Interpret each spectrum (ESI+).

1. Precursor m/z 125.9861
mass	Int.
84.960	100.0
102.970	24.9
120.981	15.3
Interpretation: Likely calcium adduct ion: CaC3H4NO2+. Confidence 0.65. tR 4.1 min.

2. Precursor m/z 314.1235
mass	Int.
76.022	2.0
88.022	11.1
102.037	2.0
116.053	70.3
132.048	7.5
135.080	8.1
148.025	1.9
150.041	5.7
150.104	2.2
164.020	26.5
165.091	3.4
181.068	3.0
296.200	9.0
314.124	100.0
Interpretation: Formula candidates: C15H24NO2S2+, score 0.65. If right, neutral C15H23NO2S2, [M+H]+. Assuming C15H24NO2S2+: assigned ions: 181.068 C10H13OS+, 165.091 C10H13O2+, 164.020 C5H10NOS2+, 150.041 C5H12NS2+, 135.080 C9H11O+, 132.048 C5H10NOS+, 116.053 C5H10NS+, 88.022 C3H6NS+. tR 4.1 min.

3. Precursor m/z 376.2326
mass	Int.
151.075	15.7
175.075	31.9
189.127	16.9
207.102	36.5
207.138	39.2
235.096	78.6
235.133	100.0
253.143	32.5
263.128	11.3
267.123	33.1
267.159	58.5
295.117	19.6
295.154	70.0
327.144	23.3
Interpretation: Tentative composition C18H34NO7+. Much of the strong signal is not assigned to this ion. tR 4.1 min.

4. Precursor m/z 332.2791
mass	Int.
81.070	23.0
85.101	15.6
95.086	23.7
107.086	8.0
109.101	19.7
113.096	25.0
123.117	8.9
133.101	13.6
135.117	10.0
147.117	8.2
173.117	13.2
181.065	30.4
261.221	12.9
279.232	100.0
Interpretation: Likely formula C18H34O4 ([M+NH4]+, ion C18H38NO4+). Confidence 0.73. tR 4.1 min.
Peak formulas, by exact mass: 81.070 C6H9+; 85.101 C6H13+; 95.086 C7H11+; 107.086 C8H11+; 109.101 C8H13+; 113.096 C7H13O+; 123.117 C9H15+; 133.101 C10H13+; 135.117 C10H15+; 147.117 C11H15+; 173.117 C9H17O3+; 261.221 C18H29O+; 279.232 C18H31O2+

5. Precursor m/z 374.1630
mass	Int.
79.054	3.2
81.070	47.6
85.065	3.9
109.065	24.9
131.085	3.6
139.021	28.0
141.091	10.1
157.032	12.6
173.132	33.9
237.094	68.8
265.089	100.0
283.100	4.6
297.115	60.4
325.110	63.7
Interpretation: Tentative composition C17H28NO6S+. Confidence 0.70. tR 4.2 min.
Peak formulas, by exact mass: 81.070 C6H9+; 109.065 C7H9O+; 139.021 C7H7OS+; 141.091 C8H13O2+; 157.032 C7H9O2S+; 173.132 C13H17+; 237.094 C13H17O2S+; 265.089 C14H17O3S+; 283.100 C14H19O4S+; 297.115 C15H21O4S+; 325.110 C16H21O5S+

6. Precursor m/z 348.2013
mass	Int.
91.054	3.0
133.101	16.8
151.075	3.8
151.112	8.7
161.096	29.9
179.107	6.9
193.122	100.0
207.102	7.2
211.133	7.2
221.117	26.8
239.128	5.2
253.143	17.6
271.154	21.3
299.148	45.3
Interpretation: Tentative composition C16H30NO7+. Confidence 0.57. tR 4.2 min.
Peak formulas, by exact mass: 133.101 C10H13+; 151.112 C10H15O+; 161.096 C11H13O+; 179.107 C11H15O2+; 211.133 C12H19O3+; 221.117 C13H17O3+; 239.128 C13H19O4+; 253.143 C14H21O4+; 271.154 C14H23O5+; 299.148 C15H23O6+

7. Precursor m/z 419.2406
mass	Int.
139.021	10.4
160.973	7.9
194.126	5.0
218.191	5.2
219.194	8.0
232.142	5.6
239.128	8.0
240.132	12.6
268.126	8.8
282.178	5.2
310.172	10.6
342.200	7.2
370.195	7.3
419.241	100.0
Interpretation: Tentative composition C22H36NaO6+. This scan alone may not settle the call. tR 4.3 min.

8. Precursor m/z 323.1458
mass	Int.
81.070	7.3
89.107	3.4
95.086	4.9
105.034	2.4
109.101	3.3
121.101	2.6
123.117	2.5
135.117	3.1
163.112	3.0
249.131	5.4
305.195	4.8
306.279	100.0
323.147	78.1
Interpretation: Tentative composition C15H24NaO6+. This scan alone may not settle the call. tR 4.3 min.

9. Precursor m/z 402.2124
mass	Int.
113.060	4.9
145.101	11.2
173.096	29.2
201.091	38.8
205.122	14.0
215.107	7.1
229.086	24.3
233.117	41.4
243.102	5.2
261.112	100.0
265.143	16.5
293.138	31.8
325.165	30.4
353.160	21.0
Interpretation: Likely formula C19H28O8 ([M+NH4]+, ion C19H32NO8+). Confidence 0.95. tR 4.4 min.
Peak formulas, by exact mass: 113.060 C6H9O2+; 145.101 C11H13+; 173.096 C12H13O+; 201.091 C13H13O2+; 205.122 C13H17O2+; 215.107 C14H15O2+; 265.143 C15H21O4+; 293.138 C16H21O5+; 325.165 C17H25O6+; 353.160 C18H25O7+

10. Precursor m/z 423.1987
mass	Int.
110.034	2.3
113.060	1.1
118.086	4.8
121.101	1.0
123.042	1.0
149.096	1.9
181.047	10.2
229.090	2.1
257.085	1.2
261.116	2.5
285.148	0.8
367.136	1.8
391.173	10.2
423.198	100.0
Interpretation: Tentative composition C20H32NaO8+. Confidence 0.61. tR 4.4 min.
Peak formulas, by exact mass: 113.060 C6H9O2+; 121.101 C9H13+; 123.042 C5H8NaO2+; 149.096 C10H13O+; 181.047 C7H10NaO4+; 285.148 C18H21O3+; 367.136 C16H24NaO8+; 391.173 C19H28NaO7+; 423.198 C20H32NaO8+ (precursor)

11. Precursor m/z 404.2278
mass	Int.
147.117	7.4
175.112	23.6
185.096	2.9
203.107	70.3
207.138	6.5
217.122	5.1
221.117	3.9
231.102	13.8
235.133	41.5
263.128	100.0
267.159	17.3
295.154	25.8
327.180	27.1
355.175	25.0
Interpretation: Likely formula C19H30O8 ([M+NH4]+, ion C19H34NO8+). Confidence 0.96. tR 4.4 min.
Peak formulas, by exact mass: 147.117 C11H15+; 175.112 C12H15O+; 203.107 C13H15O2+; 207.138 C13H19O2+; 217.122 C14H17O2+; 267.159 C15H23O4+; 295.154 C16H23O5+; 327.180 C17H27O6+; 355.175 C18H27O7+

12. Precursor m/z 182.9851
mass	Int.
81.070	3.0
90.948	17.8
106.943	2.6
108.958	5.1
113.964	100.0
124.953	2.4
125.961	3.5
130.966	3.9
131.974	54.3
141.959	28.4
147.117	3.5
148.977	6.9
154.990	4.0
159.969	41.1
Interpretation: Likely inorganic or metal-containing ion. Confidence 0.80. tR 4.4 min.

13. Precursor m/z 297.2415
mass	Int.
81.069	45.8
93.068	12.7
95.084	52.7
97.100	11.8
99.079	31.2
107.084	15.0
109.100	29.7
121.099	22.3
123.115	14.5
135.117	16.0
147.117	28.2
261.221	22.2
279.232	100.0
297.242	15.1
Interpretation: Composition C18H33O3+; not identified further. This scan alone may not settle the call. tR 4.5 min.

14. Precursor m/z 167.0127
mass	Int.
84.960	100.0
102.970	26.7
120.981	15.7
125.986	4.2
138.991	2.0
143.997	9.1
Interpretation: Likely inorganic or metal-containing ion. Confidence 0.80. tR 4.6 min.

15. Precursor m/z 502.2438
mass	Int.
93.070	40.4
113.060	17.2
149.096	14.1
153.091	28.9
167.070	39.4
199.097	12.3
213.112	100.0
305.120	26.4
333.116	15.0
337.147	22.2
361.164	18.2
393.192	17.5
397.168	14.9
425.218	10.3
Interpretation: Tentative composition C27H36NO8+. This scan alone may not settle the call. Confidence 0.84. tR 4.6 min.
Peak formulas, by exact mass: 93.070 C7H9+; 113.060 C6H9O2+; 149.096 C10H13O+; 153.091 C9H13O2+; 167.070 C9H11O3+; 199.097 C10H15O4+; 213.112 C11H17O4+; 337.147 C24H19NO+•; 361.164 C20H25O6+; 393.192 C21H29O7+; 397.168 C26H23NO3+•; 425.218 C22H33O8+

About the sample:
Sample origin: Homo sapiens
MS platform: Q Exactive
Sample metadata: method: C18 reverse phase, ESI positive, Q Exactive; material: tooth powder; extract: methanol-water (1:1); clinical group: no disease reported
Study: phase2 1000 teeth
